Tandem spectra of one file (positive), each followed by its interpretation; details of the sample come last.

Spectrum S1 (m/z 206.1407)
56.050 (10, C3H6N+), 68.050 (9, C4H6N+), 81.045 (8, C4H5N2+), 85.076 (7, C4H9N2+), 95.060 (28, C5H7N2+), 97.076 (13, C5H9N2+), 98.072 (9, C4H8N3+), 109.076 (8, C6H9N2+ (loss of C4H7N3)), 110.072 (14, C5H8N3+ (loss of C5H8N2)), 111.092 (13, C6H11N2+ (loss of C4H5N3)), 112.087 (15, C5H10N3+ (loss of C5H6N2)), 115.964 (18), 122.072 (24, C6H8N3+ (loss of C4H8N2)), 123.067 (12, C5H7N4+ (loss of C5H9N)), 123.092 (13, C7H11N2+ (loss of C3H5N3)), 124.051 (6), 124.087 (17, C6H10N3+ (loss of C4H6N2)), 133.064 (10, C7H7N3+•), 136.088 (10, C7H10N3+ (loss of C3H6N2)), 137.083 (100, C6H9N4+ (loss of C4H7N)), 138.103 (8, C7H12N3+ (loss of C3H4N2)), 147.067 (6, C7H7N4+ (loss of C3H9N)), 148.087 (17, C8H10N3+ (loss of C2H6N2)), 149.083 (15, C7H9N4+ (loss of C3H7N)), 150.103 (9, C8H12N3+ (loss of C2H4N2)), 161.082 (26, C8H9N4+ (loss of C2H7N)), 163.098 (14, C8H11N4+ (loss of C2H5N)), 164.093 (31, C7H10N5+ (loss of C3H6)), 165.054 (8), 165.077 (25), 165.114 (16, C8H13N4+ (loss of C2H3N)), 166.098 (6), 166.109 (12, C7H12N5+ (loss of C3H4)), 179.093 (48), 189.114 (23, C10H13N4+ (loss of NH3)), 206.141 (33, C10H16N5+ precursor)
What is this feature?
Tentative composition C10H16N5+. (p = 0.68). It comes off at 517 s.

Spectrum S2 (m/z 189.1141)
66.034 (13, C4H4N+), 67.030 (70, C3H3N2+), 80.050 (10, C5H6N+), 85.040 (6), 107.061 (61, C6H7N2+ (loss of C4H6N2)), 108.056 (10, C5H6N3+ (loss of C5H7N)), 108.064 (4), 122.072 (5, C6H8N3+ (loss of C4H5N)), 124.087 (8, C6H10N3+ (loss of C4H3N)), 147.067 (4, C7H7N4+ (loss of C3H6)), 148.087 (72, C8H10N3+ (loss of C2H3N)), 148.996 (7), 149.083 (100, C7H9N4+ (loss of C3H4)), 167.007 (8), 173.083 (8, C9H9N4+ (loss of CH4)), 189.114 (25, C10H13N4+ precursor)
What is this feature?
Tentative composition C10H13N4+. (p = 0.69). It comes off at 518 s.

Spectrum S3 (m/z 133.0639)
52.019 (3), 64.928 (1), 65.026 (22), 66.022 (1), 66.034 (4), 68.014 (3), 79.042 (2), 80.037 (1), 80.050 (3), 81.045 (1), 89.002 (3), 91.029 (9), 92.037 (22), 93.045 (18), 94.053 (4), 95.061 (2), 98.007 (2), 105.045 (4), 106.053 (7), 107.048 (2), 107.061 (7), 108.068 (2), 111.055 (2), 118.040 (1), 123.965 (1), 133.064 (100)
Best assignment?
Precursor loses HCN to 106.053. Low-mass fragments fit 118.040 C6H4N3+, 105.045 C6H5N2+, 93.045 C5H5N2+, 91.029 C5H3N2+, 66.034 C4H4N+. It comes off at 508 s.

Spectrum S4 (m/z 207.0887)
59.061 (6, C2H7N2+), 70.065 (7, C4H8N+), 81.045 (6, C4H5N2+), 83.061 (12, C4H7N2+), 85.076 (9), 95.060 (25, C5H7N2+), 97.076 (16, C5H9N2+), 98.071 (11, C4H8N3+), 109.076 (9, C6H9N2+ (loss of C3H2N2O2)), 110.072 (12, C5H8N3+ (loss of C4H3NO2)), 111.092 (13, C6H11N2+ (loss of C3N2O2)), 112.087 (17), 115.964 (12), 122.072 (15, C6H8N3+ (loss of C3H3NO2)), 123.092 (11, C7H11N2+ (loss of C2N2O2)), 124.087 (16, C6H10N3+ (loss of C3HNO2)), 125.082 (12, C5H9N4+ (loss of C4H2O2)), 126.103 (10), 136.087 (12, C7H10N3+ (loss of C2HNO2)), 137.083 (100, C6H9N4+ (loss of C3H2O2)), 138.103 (10), 148.087 (13, C8H10N3+ (loss of CHNO2)), 149.083 (13, C7H9N4+ (loss of C2H2O2)), 150.103 (18), 151.098 (7, C7H11N4+ (loss of C2O2)), 161.082 (23, C8H9N4+ (loss of CH2O2)), 163.098 (16, C8H11N4+ (loss of CO2)), 164.094 (13), 164.119 (8), 165.077 (23, C7H9N4O+ (loss of C2H2O)), 165.114 (18), 166.109 (24), 167.093 (6), 179.093 (34, C8H11N4O+ (loss of CO)), 189.114 (8), 191.130 (14)
Identity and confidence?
Tentative composition C9H11N4O2+. A better scan would help confirm this. (p = 0.57). It comes off at 514 s.

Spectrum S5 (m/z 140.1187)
56.050 (7, C3H6N+ (loss of C4H8N2)), 57.045 (5, C2H5N2+ (loss of C5H9N)), 58.029 (7), 58.066 (7, C3H8N+ (loss of C4H6N2)), 59.061 (6, C2H7N2+ (loss of C5H7N)), 70.066 (5, C4H8N+ (loss of C3H6N2)), 71.061 (7, C3H7N2+ (loss of C4H7N)), 81.045 (8, C4H5N2+ (loss of C3H9N)), 82.065 (9, C5H8N+ (loss of C2H6N2)), 83.061 (4, C4H7N2+ (loss of C3H7N)), 95.061 (34, C5H7N2+ (loss of C2H7N)), 96.081 (4, C6H10N+ (loss of CH4N2)), 97.076 (15, C5H9N2+ (loss of C2H5N)), 98.071 (100, C4H8N3+ (loss of C3H6)), 98.097 (5, C6H12N+ (loss of CH2N2)), 99.055 (16), 99.075 (6), 99.092 (13, C5H11N2+ (loss of C2H3N)), 100.051 (10), 108.068 (9), 111.092 (4, C6H11N2+ (loss of CH3N)), 116.972 (9), 122.072 (43), 123.075 (5), 123.092 (16, C7H11N2+ (loss of NH3)), 140.119 (24, C7H14N3+ precursor)
What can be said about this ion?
C7H14N3+; most likely C7H13N3 as [M+H]+. No structure assigned. (p = 0.87). It comes off at 507 s.

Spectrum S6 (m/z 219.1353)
56.050 (10, C3H6N+), 58.066 (9, C3H8N+), 59.061 (9, C2H7N2+), 68.050 (11, C4H6N+), 70.066 (9, C4H8N+), 95.061 (17, C5H7N2+), 97.076 (13, C5H9N2+), 98.071 (10, C4H8N3+), 109.076 (18, C6H9N2+), 110.072 (24, C5H8N3+), 111.092 (12, C6H11N2+), 112.087 (19, C5H10N3+), 120.056 (12, C6H6N3+ (loss of C4H9N3)), 122.072 (22, C6H8N3+ (loss of C4H7N3)), 123.092 (11, C7H11N2+ (loss of C3H4N4)), 124.088 (16, C6H10N3+ (loss of C4H5N3)), 134.072 (11, C7H8N3+ (loss of C3H7N3)), 135.067 (14, C6H7N4+ (loss of C4H8N2)), 136.087 (32, C7H10N3+ (loss of C3H5N3)), 137.083 (85, C6H9N4+ (loss of C4H6N2)), 137.108 (10, C8H13N2+ (loss of C2H2N4)), 138.103 (16, C7H12N3+ (loss of C3H3N3)), 140.083 (10), 149.083 (14, C7H9N4+ (loss of C3H6N2)), 150.103 (10, C8H12N3+ (loss of C2H3N3)), 151.098 (17, C7H11N4+ (loss of C3H4N2)), 161.083 (38, C8H9N4+ (loss of C2H6N2)), 162.103 (14, C9H12N3+ (loss of CH3N3)), 163.098 (16, C8H11N4+ (loss of C2H4N2)), 175.098 (11, C9H11N4+ (loss of CH4N2)), 177.114 (30), 178.109 (73, C8H12N5+ (loss of C2H3N)), 179.093 (100), 202.110 (14, C10H12N5+ (loss of NH3)), 203.130 (10), 219.136 (24, C10H15N6+ precursor)
Identity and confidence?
Composition C10H15N6+; not identified further. (p = 0.97). It comes off at 517 s.

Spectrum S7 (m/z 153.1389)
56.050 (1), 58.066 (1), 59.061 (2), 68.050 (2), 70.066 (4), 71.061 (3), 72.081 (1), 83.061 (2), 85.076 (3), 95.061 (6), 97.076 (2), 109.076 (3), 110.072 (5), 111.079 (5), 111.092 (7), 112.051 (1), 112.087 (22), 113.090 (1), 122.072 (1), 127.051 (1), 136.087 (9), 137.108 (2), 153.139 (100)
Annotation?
Composition C9H17N2+; not identified further. It comes off at 513 s.

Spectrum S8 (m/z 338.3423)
88.076 (4, C4H10NO+), 135.003 (4), 256.264 (92, C16H34NO+ (loss of C6H10)), 257.267 (19), 338.342 (100, C22H44NO+ precursor)
Which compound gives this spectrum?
[M+H]+ of C22H43NO; probably N-cyclohexylhexadecanamide, CCCCCCCCCCCCCCCC(=O)NC1CCCCC1 or a near isomer. Likely class: Fatty Acyls. (p = 0.74). It comes off at 507 s.
Ranked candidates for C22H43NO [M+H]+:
N-cyclohexylhexadecanamide, CCCCCCCCCCCCCCCC(=O)NC1CCCCC1, p=0.74
none of these, p=0.26

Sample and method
Organism: Rattus norvegicus
Mass spectrometer: Q Exactive
Sex: female
Dataset: Nicotine Feeding Response Metabolomics
